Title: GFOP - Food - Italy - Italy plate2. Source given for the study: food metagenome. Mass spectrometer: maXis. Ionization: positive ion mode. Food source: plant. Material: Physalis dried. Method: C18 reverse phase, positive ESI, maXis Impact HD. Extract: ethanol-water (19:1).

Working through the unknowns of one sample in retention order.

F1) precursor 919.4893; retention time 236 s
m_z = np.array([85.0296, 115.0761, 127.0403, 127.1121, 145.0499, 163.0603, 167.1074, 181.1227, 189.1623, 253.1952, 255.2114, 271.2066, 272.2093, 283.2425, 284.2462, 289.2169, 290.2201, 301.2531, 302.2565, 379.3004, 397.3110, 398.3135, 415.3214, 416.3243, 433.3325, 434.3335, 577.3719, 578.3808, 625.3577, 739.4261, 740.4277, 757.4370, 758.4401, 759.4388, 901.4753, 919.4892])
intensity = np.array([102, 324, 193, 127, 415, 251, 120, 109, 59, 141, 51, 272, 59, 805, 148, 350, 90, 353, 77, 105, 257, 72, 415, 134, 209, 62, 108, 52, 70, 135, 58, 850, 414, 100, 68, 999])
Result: C45H75O19+; most likely C45H74O19 as [M+H]+. No structure assigned.
Annotated peaks: 85.0296 = C4H5O2+ | 115.0761 = C6H11O2+ | 127.0403 = C6H7O3+ | 127.1121 = C8H15O+ | 145.0499 = C6H9O4+ | 163.0603 = C6H11O5+ | 167.1074 = C10H15O2+ | 181.1227 = C11H17O2+ | 253.1952 = C19H25+ | 255.2114 = C19H27+ | 271.2066 = C19H27O+ | 283.2425 = C21H31+ | 289.2169 = C19H29O2+ | 301.2531 = C21H33O+ | 379.3004 = C27H39O+ | 397.3110 = C27H41O2+ | 415.3214 = C27H43O3+ | 433.3325 = C27H45O4+ | 919.4892 = C45H75O19+ (precursor)

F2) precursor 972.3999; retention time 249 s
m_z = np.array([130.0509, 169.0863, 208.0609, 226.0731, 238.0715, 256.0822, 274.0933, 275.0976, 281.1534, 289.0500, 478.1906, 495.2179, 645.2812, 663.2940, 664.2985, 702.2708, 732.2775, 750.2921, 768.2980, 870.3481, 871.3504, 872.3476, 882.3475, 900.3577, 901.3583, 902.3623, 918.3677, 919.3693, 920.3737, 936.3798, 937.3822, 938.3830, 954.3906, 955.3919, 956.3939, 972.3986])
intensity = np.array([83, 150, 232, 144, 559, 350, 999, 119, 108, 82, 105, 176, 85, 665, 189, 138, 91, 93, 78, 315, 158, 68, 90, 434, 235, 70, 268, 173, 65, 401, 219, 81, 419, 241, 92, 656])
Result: Precursor loses H2O to 954.3906, 2 H2O to 936.3798. Small ions: 130.0509 C5H8NO3+.

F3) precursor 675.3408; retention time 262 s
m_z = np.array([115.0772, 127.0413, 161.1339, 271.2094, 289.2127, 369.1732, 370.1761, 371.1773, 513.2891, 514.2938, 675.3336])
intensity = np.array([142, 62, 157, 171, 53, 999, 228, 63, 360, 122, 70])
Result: Precursor loses C6H10O5 to 513.2891. Small ions: 161.1339 C12H17+.

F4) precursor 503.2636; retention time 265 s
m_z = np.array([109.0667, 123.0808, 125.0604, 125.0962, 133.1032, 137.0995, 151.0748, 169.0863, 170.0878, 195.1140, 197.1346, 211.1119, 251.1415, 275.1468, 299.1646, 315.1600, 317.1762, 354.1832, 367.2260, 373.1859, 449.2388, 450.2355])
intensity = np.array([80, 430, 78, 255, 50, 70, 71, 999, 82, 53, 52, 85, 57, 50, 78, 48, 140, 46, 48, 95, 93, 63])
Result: C28H39O8+; most likely C28H38O8 as [M+H]+. No structure assigned. Class: Steroids and steroid derivatives.
Annotated peaks: 123.0808 = C8H11O+ | 125.0604 = C7H9O2+ | 125.0962 = C8H13O+ | 169.0863 = C9H13O3+ | 211.1119 = C15H15O+ | 299.1646 = C19H23O3+ | 315.1600 = C19H23O4+ | 317.1762 = C19H25O4+ | 373.1859 = C18H29O8+
Ranked candidates for C28H38O8 [M+H]+: 4beta-Hydroxywithanolide E, CC1=C(C)C(=O)OC(C(C)(O)C2(O)CCC3(O)C4CC5OC56C(O)C=CC(=O)C6(C)C4CCC32C)C1 0.17 | CC1=C(C)C(=O)OC(C(C)(O)C2(O)CC=C3C4CC(O)C5(O)C(O)C=CC(=O)C5(C)C4CCC32C)C1 0.14 | Withaperuvin F, CC1=C(C)C(=O)OC(C(C)(O)C2(O)CC=C3C4CC5OC6CC(=O)C(C)(C4CCC32C)C5(O)C6O)C1 0.08 | something else 0.61

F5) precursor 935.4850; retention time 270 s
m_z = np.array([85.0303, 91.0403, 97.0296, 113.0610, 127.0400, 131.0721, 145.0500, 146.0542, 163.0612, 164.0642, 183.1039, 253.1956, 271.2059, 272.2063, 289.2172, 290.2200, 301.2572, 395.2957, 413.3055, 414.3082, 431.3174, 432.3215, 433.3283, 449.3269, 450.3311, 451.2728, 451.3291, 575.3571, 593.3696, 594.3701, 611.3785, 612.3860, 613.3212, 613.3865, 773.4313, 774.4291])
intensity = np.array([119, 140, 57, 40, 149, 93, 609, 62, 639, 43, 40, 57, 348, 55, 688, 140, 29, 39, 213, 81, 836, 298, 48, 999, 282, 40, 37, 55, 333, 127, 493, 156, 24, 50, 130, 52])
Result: C45H75O20+; most likely C45H74O20 as [M+H]+. No structure assigned.
Annotated peaks: 91.0403 = C3H7O3+ | 97.0296 = C5H5O2+ | 113.0610 = C6H9O2+ | 127.0400 = C6H7O3+ | 145.0500 = C6H9O4+ | 163.0612 = C6H11O5+ | 253.1956 = C19H25+ | 271.2059 = C19H27O+ | 289.2172 = C19H29O2+ | 413.3055 = C27H41O3+ | 431.3174 = C27H43O4+ | 449.3269 = C27H45O5+ | 593.3696 = C33H53O9+

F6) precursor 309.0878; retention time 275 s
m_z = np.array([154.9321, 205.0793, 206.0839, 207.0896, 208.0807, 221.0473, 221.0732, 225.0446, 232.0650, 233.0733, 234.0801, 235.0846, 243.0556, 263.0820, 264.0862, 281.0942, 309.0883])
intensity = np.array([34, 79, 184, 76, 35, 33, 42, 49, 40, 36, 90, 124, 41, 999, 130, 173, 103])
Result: Likely Flazin, O=C(O)c1cc2c([nH]c3ccccc32)c(-c2ccc(CO)o2)n1 (C17H12N2O4, [M+H]+).
Annotated peaks: 221.0732 = C14H9N2O+ (C3H4O3 lost) | 263.0820 = C16H11N2O2+ (CH2O2 lost) | 281.0942 = C16H13N2O3+ (CO lost) | 309.0883 = C17H13N2O4+ (precursor)
Ranked candidates for C17H12N2O4 [M+H]+: Flazin, O=C(O)c1cc2c([nH]c3ccccc32)c(-c2ccc(CO)o2)n1 0.81 | something else 0.19

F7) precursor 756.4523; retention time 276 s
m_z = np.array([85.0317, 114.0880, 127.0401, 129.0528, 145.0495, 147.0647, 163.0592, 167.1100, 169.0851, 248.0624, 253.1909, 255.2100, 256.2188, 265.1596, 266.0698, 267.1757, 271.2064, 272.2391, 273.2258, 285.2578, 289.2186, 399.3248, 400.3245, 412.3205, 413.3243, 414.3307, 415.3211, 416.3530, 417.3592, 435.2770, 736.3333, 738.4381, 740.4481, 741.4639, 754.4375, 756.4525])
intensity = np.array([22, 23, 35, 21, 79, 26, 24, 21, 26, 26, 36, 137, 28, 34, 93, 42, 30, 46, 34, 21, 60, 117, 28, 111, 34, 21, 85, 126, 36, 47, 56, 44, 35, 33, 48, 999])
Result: Tentative composition C39H66NO13+.

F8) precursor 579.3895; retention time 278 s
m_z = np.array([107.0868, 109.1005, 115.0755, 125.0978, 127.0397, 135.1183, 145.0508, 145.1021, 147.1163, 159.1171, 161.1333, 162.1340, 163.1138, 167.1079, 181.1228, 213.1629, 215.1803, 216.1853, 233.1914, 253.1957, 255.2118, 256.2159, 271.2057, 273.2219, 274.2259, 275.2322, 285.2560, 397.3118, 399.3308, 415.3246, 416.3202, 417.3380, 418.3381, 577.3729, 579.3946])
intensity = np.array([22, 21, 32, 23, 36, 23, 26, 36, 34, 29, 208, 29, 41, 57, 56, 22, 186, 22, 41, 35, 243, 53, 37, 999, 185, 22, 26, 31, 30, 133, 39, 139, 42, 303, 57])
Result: Tentatively Timosaponin a1, CC1CCC2(OC1)OC1CC3C4CCC5CC(OC6OC(CO)C(O)C(O)C6O)CCC5(C)C4CCC3(C)C1C2C or a related isomer (C33H54O8, [M+H]+).
Annotated peaks: 161.1333 = C12H17+ | 167.1079 = C10H15O2+ | 181.1228 = C11H17O2+ | 215.1803 = C16H23+ | 233.1914 = C16H25O+ | 255.2118 = C19H27+ | 273.2219 = C19H29O+ | 415.3246 = C27H43O3+ | 417.3380 = C27H45O3+ | 579.3946 = C33H55O8+ (precursor)
Ranked candidates: Timosaponin a1, CC1CCC2(OC1)OC1CC3C4CCC5CC(OC6OC(CO)C(O)C(O)C6O)CCC5(C)C4CCC3(C)C1C2C as [M+H]+ 0.12 | Asparagoside B, CC(CCC1(O)OC2CC3C4CCC5CC(O)CCC5(C)C4CCC3(C)C2C1C)COC1OC(CO)C(O)C(O)C1O as [M+H-H2O]+ 0.07 | something else 0.81

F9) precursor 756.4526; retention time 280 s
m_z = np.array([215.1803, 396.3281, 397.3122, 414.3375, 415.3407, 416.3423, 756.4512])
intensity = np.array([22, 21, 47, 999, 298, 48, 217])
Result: C39H66NO13+; most likely C39H65NO13 as [M+H]+. No structure assigned.
Annotated peaks: 397.3122 = C27H41O2+ | 414.3375 = C27H44NO2+ | 756.4512 = C39H66NO13+ (precursor)

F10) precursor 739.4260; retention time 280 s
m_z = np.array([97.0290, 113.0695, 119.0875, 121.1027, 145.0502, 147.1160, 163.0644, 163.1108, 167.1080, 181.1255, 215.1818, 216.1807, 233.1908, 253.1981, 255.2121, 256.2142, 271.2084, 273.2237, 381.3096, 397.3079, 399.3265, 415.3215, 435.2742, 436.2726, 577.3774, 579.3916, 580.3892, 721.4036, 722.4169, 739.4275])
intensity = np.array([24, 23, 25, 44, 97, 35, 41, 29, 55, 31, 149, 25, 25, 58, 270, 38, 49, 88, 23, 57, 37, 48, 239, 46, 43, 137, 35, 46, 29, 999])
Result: Tentative composition C39H63O13+. Class: Steroids and steroid derivatives.
Annotated peaks: 97.0290 = C5H5O2+ | 121.1027 = C9H13+ | 145.0502 = C6H9O4+ | 167.1080 = C10H15O2+ | 233.1908 = C16H25O+ | 255.2121 = C19H27+ | 271.2084 = C19H27O+ | 273.2237 = C19H29O+ | 399.3265 = C27H43O2+ | 415.3215 = C27H43O3+ | 577.3774 = C33H53O8+ | 579.3916 = C33H55O8+ | 739.4275 = C39H63O13+ (precursor)
Ranked candidates for C39H62O13 [M+H]+: Melongoside F, CC1CCC2(OC1)OC1CC3C4CC=C5CC(OC6OC(CO)C(O)C(O)C6OC6OC(CO)C(O)C(O)C6O)CCC5(C)C4CCC3(C)C1C2C 0.06 | CC1=C(CCC(C)COC2OC(CO)C(O)C(O)C2O)OC2CC3C4CC=C5CC(OC6OC(CO)C(O)C(O)C6O)CCC5(C)C4CCC3(C)C12 0.04 | something else 0.90

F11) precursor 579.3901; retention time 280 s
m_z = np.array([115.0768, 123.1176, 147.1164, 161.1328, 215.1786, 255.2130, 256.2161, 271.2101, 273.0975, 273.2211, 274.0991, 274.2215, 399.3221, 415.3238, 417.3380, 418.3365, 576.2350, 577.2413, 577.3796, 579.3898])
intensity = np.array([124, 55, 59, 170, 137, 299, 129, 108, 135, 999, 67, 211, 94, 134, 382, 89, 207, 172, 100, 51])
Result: Tentative composition C33H55O8+. This spectrum alone may not be enough to confirm it.

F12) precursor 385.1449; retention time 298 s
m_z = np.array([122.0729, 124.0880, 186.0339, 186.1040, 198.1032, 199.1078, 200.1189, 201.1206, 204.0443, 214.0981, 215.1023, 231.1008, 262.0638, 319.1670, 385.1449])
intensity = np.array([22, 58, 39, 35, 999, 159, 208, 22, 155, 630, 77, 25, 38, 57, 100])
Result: C18H21N6O2S+; most likely C18H20N6O2S as [M+H]+. No structure assigned.

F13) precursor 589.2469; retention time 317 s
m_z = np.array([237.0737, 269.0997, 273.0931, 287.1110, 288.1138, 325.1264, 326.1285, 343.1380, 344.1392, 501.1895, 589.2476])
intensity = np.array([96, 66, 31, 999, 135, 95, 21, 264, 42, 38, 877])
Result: Unassigned.

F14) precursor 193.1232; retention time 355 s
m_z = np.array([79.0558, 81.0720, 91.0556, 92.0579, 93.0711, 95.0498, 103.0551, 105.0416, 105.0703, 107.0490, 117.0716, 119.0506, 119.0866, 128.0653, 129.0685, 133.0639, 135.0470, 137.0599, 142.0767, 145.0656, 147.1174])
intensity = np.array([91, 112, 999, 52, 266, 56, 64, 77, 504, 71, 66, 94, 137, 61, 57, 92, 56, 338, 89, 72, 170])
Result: [M+H]+ of C12H16O2; best candidate, uncertain: Senkyunolide A, CCCCC1OC(=O)C2=C1CCC=C2.
Annotated peaks: 91.0556 = C7H7+ | 93.0711 = C7H9+ | 95.0498 = C6H7O+ (C6H10O lost) | 103.0551 = C8H7+ (C4H10O2 lost) | 105.0703 = C8H9+ (C4H8O2 lost) | 107.0490 = C7H7O+ (C5H10O lost) | 119.0506 = C8H7O+ (C4H10O lost) | 119.0866 = C9H11+ (C3H6O2 lost) | 137.0599 = C8H9O2+ (C4H8 lost) | 145.0656 = C10H9O+ (C2H8O lost) | 147.1174 = C11H15+ (CH2O2 lost)
Ranked candidates for C12H16O2 [M+H]+: Senkyunolide A, CCCCC1OC(=O)C2=C1CCC=C2 0.56 | 3-butan-2-yl-4,5-dihydro-3H-2-benzofuran-1-one, CCC(C)C1OC(=O)C2=C1CCC=C2 0.05 | something else 0.39

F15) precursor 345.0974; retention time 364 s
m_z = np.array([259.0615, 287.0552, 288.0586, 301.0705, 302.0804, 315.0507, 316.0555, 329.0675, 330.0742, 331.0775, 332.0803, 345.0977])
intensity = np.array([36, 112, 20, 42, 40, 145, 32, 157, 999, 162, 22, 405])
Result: [M+H]+ of C18H16O7; best candidate, uncertain: Pachypodol, COc1cc(O)c2c(=O)c(OC)c(-c3ccc(O)c(OC)c3)oc2c1.
Annotated peaks: 287.0552 = C15H11O6+ (C3H6O lost) | 315.0507 = C16H11O7+ (C2H6 lost) | 329.0675 = C17H13O7+ (CH4 lost) | 330.0742 = C17H14O7+• | 345.0977 = C18H17O7+ (precursor)
Ranked candidates for C18H16O7 [M+H]+: Pachypodol, COc1cc(O)c2c(=O)c(OC)c(-c3ccc(O)c(OC)c3)oc2c1 0.50 | Ayanin, COc1cc(O)c2c(=O)c(OC)c(-c3ccc(OC)c(O)c3)oc2c1 0.11 | something else 0.39

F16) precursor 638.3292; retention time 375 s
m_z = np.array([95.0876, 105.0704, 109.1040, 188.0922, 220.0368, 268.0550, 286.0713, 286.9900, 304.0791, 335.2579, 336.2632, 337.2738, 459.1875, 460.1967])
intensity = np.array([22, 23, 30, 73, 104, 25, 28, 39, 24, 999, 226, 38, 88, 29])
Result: Tentative composition C29H53NO12P+. A better scan would help confirm this.
